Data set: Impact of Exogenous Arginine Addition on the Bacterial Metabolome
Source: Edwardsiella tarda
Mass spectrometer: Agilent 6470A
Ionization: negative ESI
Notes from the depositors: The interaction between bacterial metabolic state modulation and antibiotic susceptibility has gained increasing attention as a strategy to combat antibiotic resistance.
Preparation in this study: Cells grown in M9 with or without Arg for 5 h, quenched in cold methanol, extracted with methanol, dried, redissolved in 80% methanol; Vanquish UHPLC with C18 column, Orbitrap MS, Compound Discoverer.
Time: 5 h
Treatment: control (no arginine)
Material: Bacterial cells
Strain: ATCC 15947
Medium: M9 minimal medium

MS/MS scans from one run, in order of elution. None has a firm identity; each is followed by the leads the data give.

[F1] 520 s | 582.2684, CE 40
152.995 <100> "C3H6O5P-"; 78.958 <60> "O3P-"; 227.201 <44> "C14H27O2-"; 253.217 <31> "C16H29O2-"; 381.203 <11>; 153.998 <10>; 154.999 <9>; 218.104 <9>; 409.226 <9>; 550.238 <8> "C24H41NO11P- (loss of CH4O)"; 450.262 <8> "C21H41NO7P-"; 532.235 <8>; 218.077 <6>; 174.955 <6>; 96.968 <6> "H2O4P-"; 129.018 <5> "C5H5O4-"; 254.221 <4>; 196.037 <4>; 146.960 <3>; 80.962 <3>; 242.943 <3>; 520.267 <3>; 290.045 <3>; 424.246 <3>; 408.225 <3>; 255.222 <3>; 452.261 <2>; 407.221 <2>; 382.210 <2>; 171.006 <2>; 228.205 <2>
Interpretation: Ion formula probably C25H45NO12P-. Likely class: Glycerophospholipids. This ion alone may not settle the call. The spectrum may be mixed.

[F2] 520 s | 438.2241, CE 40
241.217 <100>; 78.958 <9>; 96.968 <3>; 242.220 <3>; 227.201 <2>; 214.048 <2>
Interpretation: Formula candidates: C19H37NO8P- 0.47. The spectrum may be mixed.

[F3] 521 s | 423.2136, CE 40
227.201 <100> "C14H27O2-"; 78.958 <9> "O3P-"; 423.214 <8> "precursor"; 196.037 <5>; 255.232 <3>; 140.011 <2>; 82.960 <2>
Interpretation: Ion formula probably C19H36O8P-. Likely class: Glycerophospholipids.

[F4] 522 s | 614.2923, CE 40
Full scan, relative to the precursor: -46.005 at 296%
152.995 <100> "C3H6O5P-"; 78.958 <52> "O3P-"; 217.864 <35>; 227.201 <35> "C14H27O2-"; 217.891 <34>; 550.248 <24>; 228.204 <16>; 532.233 <14>; 468.137 <7>; 265.229 <6>; 126.896 <5>
Interpretation: Ion formula probably C26H49NO13P-. This ion alone may not settle the call.

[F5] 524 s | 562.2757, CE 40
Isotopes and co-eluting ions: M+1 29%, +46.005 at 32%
152.995 <100> "C3H6O5P-"; 253.217 <40> "C16H29O2-"; 78.958 <33> "O3P-"; 254.220 <17>; 450.262 <13> "C21H41NO7P-"; 307.070 <5>; 96.968 <5> "H2O4P-"; 153.998 <3>; 110.974 <2>; 217.817 <2>
Interpretation: Ion formula probably C26H45NO10P-. This ion alone may not settle the call.

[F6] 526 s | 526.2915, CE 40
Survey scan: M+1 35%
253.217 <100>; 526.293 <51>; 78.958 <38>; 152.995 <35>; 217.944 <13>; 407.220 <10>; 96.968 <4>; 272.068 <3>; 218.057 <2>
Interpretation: Formula candidates: C27H45NO7P- 0.72. If right, neutral C27H46NO7P, [M-H]-. If C27H45NO7P-: peaks explained: 253.217 C16H29O2-, 152.995 C3H6O5P-, 96.968 H2O4P-, 78.958 O3P-.

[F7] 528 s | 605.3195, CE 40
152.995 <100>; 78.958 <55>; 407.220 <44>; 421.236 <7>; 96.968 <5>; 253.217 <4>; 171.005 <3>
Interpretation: Formula candidates: C23H50N4O12P- 0.27. The spectrum may be mixed.

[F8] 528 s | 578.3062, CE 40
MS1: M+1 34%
253.217 <100> "C16H29O2-"; 152.995 <86> "C3H6O5P-"; 78.958 <40> "O3P-"; 268.236 <38>; 267.233 <26> "C17H31O2-"; 218.004 <7>; 381.205 <6>; 292.059 <6>; 153.999 <5>; 96.968 <5> "H2O4P-"; 254.220 <3>; 450.267 <2>; 561.304 <2>; 227.201 <2>; 171.005 <2>
Interpretation: C27H49NO10P-; most likely C27H50NO10P as [M-H]-. No structure assigned. Likely class: Glycerophospholipids.
Structure candidates for C27H50NO10P [M-H]-, most likely first: CCCCCCC=CCCCCCCCC(=O)OCC(O)COP(=O)(O)OCC(NC(=O)CCCC)C(=O)O (14%) | CCCCCCC=CCCCCCCCC(=O)NC(COP(=O)(O)OCC(O)COC(=O)CCCC)C(=O)O (3%) | none of these (83%)
